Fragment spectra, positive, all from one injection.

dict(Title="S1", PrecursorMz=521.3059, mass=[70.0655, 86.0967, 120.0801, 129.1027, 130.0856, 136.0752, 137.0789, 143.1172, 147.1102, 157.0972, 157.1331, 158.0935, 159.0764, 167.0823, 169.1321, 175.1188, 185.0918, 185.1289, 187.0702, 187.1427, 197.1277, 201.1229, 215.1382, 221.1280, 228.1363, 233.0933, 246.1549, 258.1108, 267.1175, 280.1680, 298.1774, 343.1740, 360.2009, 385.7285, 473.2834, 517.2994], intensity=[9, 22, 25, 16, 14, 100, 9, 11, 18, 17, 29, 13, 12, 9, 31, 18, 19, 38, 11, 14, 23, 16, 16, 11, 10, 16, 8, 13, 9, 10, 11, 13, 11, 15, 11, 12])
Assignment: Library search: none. Formula: undetermined. Small ions: 157.1331 C8H17N2O+, 136.0752 C8H10NO+, 86.0967 C5H12N+, 70.0655 C4H8N+. RT 186 s.

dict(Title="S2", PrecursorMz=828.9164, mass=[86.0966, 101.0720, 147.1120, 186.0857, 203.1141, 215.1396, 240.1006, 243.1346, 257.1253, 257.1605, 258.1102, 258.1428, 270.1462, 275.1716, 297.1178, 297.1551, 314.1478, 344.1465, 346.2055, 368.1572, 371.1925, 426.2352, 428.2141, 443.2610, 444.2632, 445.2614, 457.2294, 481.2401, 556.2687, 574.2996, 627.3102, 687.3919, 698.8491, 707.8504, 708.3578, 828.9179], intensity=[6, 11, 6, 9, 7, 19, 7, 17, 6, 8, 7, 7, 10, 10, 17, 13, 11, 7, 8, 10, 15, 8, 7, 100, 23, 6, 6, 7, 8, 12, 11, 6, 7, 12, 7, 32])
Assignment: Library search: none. Formula: undetermined. Small ions: 86.0966 C5H12N+. RT 203 s.

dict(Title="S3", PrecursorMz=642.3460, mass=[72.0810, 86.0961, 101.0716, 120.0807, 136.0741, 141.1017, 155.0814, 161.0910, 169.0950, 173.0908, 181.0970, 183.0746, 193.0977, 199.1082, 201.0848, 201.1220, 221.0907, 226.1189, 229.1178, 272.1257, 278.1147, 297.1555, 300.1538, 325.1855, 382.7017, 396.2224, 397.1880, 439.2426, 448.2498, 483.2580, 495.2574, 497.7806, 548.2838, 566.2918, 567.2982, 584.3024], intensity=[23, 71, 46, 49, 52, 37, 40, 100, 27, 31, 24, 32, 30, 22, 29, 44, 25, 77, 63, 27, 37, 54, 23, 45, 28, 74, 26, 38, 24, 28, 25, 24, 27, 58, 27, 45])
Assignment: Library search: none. Formula: undetermined. Small ions: 173.0908 C7H13N2O3+, 161.0910 C6H13N2O3+, 141.1017 C7H13N2O+, 86.0961 C5H12N+, 72.0810 C4H10N+. RT 204 s.

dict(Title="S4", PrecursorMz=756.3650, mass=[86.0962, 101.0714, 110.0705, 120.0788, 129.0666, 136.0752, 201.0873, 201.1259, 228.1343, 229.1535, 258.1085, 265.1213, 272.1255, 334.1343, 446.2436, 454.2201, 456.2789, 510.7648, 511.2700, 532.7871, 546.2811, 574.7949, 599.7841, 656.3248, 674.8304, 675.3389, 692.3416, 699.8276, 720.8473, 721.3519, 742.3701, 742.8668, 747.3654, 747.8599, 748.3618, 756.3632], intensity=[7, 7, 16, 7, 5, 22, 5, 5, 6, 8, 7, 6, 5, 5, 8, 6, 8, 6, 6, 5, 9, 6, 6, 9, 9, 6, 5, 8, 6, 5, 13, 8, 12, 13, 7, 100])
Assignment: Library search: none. Formula: undetermined. Small ions: 110.0705 C5H8N3+, 101.0714 C4H9N2O+, 86.0962 C5H12N+. RT 205 s.

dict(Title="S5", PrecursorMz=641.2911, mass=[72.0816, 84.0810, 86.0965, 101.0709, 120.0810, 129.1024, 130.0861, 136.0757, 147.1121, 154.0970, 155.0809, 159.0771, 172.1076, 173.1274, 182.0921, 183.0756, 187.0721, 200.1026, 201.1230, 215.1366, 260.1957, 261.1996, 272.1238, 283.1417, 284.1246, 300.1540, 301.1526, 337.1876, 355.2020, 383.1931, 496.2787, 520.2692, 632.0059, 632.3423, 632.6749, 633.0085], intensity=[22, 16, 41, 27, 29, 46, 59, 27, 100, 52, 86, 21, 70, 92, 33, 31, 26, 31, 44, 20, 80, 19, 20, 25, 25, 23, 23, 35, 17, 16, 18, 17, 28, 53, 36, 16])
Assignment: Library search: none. Formula: undetermined. Small ions: 136.0757 C8H10NO+, 130.0861 C6H12NO2+, 101.0709 C4H9N2O+, 86.0965 C5H12N+, 84.0810 C5H10N+. RT 207 s.

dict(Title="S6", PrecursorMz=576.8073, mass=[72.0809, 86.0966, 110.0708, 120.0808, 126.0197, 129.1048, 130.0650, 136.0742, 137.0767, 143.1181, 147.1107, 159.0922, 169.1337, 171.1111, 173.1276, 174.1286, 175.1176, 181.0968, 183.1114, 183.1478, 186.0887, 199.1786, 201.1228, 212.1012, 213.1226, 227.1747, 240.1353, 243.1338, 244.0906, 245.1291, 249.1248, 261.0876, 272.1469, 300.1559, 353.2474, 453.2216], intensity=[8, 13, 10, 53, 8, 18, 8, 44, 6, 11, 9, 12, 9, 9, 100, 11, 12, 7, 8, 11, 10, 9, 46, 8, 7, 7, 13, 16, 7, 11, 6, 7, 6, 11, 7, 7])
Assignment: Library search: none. Formula: undetermined. Small ions: 169.1337 C9H17N2O+, 143.1181 C7H15N2O+, 130.0650 C9H8N+, 110.0708 C5H8N3+, 86.0966 C5H12N+, 72.0809 C4H10N+. RT 223 s.

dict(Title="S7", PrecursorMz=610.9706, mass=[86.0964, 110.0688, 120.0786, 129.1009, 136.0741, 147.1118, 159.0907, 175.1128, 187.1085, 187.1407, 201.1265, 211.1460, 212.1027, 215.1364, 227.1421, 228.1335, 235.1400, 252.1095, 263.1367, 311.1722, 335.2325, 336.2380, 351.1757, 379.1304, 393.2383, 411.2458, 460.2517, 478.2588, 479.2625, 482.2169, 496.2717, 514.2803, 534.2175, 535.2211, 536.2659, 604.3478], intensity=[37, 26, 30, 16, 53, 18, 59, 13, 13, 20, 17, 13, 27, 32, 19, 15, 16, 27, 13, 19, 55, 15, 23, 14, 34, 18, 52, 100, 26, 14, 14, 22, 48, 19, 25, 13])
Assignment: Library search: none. Formula: undetermined. Small ions: 159.0907 C10H11N2+, 86.0964 C5H12N+. RT 225 s.

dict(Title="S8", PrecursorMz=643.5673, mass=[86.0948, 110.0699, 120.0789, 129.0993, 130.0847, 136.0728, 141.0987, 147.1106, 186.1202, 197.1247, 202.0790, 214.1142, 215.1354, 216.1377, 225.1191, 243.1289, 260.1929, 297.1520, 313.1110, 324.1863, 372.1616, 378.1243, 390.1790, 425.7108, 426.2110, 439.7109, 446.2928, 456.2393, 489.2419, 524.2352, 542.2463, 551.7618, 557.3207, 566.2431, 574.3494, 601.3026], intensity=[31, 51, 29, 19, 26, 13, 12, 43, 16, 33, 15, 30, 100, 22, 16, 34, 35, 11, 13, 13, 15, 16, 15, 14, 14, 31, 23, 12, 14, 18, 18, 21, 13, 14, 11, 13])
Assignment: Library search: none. Formula: undetermined. RT 227 s.

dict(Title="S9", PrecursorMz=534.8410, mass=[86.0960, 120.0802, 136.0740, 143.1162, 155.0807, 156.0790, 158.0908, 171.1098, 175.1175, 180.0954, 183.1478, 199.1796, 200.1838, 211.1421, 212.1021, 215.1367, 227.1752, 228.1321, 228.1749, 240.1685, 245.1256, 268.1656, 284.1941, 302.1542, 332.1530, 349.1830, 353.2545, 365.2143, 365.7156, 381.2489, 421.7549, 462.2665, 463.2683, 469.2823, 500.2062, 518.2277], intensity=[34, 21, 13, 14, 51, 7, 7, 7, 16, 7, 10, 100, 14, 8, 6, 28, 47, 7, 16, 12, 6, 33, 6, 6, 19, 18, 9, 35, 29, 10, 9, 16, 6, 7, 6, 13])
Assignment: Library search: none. Formula: undetermined. Small ions: 86.0960 C5H12N+. RT 232 s.

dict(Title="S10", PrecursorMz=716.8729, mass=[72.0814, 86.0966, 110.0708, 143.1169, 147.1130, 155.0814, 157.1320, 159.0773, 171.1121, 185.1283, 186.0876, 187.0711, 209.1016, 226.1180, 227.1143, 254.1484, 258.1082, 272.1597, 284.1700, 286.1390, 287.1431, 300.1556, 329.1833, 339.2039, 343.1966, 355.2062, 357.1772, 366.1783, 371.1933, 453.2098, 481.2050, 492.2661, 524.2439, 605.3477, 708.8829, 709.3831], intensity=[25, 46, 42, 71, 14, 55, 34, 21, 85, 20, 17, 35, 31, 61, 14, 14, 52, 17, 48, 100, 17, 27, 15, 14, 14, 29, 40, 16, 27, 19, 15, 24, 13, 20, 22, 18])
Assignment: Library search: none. Formula: undetermined. Small ions: 110.0708 C5H8N3+, 86.0966 C5H12N+, 72.0814 C4H10N+. RT 243 s.

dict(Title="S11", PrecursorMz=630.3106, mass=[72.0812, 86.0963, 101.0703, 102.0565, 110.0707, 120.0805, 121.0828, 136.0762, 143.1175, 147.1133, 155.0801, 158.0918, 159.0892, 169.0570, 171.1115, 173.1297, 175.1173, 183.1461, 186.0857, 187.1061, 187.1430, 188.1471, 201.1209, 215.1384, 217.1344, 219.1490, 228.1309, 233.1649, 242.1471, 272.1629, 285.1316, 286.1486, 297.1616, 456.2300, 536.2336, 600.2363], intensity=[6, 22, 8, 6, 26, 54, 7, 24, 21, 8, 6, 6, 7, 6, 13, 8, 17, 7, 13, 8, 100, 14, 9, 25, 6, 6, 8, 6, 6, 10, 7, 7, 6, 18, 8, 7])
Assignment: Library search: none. Formula: undetermined. Small ions: 158.0918 C6H12N3O2+, 143.1175 C7H15N2O+, 110.0707 C5H8N3+, 101.0703 C4H9N2O+, 86.0963 C5H12N+, 72.0812 C4H10N+. RT 244 s.

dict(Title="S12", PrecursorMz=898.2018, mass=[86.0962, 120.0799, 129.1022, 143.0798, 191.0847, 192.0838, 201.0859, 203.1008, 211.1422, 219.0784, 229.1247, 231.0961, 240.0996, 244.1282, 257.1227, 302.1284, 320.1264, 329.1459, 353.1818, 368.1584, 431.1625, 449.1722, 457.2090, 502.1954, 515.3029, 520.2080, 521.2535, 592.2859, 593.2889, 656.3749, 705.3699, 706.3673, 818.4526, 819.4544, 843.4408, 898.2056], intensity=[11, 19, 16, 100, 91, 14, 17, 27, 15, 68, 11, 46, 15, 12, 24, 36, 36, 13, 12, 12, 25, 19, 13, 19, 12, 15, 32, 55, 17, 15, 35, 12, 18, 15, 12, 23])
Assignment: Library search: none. Formula: undetermined. Small ions: 86.0962 C5H12N+. RT 255 s.

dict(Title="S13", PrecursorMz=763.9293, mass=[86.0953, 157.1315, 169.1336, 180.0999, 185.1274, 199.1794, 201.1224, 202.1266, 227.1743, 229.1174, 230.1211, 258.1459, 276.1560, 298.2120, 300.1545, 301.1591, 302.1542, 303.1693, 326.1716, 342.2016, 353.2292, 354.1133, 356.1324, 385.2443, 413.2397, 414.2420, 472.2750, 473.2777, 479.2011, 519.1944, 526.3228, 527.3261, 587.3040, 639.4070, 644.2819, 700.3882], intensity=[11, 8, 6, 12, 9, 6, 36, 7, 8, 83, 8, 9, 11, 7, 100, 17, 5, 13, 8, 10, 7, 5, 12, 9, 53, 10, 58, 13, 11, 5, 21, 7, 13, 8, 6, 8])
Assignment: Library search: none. Formula: undetermined. Small ions: 169.1336 C9H17N2O+, 86.0953 C5H12N+. RT 281 s.

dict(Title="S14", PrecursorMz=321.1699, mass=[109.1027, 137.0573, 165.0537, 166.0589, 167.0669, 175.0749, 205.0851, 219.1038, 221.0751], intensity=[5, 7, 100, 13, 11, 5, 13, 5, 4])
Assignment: Likely formula C18H24O5 ([M+H]+, ion C18H25O5+). A better scan would help confirm this. RT 304 s.
Fragment ions: 165.0537 = C9H9O3+; 175.0749 = C11H11O2+; 205.0851 = C12H13O3+

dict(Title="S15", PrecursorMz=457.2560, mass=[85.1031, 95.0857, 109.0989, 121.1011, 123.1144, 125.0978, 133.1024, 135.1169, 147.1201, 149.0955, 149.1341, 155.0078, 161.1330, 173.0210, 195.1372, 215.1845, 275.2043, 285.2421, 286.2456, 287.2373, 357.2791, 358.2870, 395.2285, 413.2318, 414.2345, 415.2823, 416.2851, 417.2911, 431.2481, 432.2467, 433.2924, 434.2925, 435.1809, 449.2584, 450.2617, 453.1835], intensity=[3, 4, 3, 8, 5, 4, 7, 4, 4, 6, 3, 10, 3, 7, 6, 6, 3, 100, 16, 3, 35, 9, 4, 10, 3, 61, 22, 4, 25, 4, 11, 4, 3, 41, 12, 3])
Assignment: Likely the lipid LPG 14:0 (C20H41O9P, [M+H]+). Much of the strong signal is not assigned to this ion. RT 359 s.

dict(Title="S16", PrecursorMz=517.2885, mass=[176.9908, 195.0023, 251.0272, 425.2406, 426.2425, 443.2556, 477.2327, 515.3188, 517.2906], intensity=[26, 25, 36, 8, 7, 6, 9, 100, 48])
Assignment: Ion formula probably C24H47NaO8P+. RT 423 s.

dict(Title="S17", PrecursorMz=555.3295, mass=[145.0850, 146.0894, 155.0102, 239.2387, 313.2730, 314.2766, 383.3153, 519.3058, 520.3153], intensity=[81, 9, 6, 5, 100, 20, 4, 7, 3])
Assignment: Likely formula C26H51O10P ([M+H]+, ion C26H52O10P+). Class: Glycerophospholipids. RT 450 s.
Fragment ions: 145.0850 = C7H13O3+; 155.0102 = C3H8O5P+; 313.2730 = C19H37O3+; 519.3058 = C26H48O8P+ loss of 2 H2O

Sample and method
Organism or sample type: Mus musculus
Mass spectrometer: impact
Study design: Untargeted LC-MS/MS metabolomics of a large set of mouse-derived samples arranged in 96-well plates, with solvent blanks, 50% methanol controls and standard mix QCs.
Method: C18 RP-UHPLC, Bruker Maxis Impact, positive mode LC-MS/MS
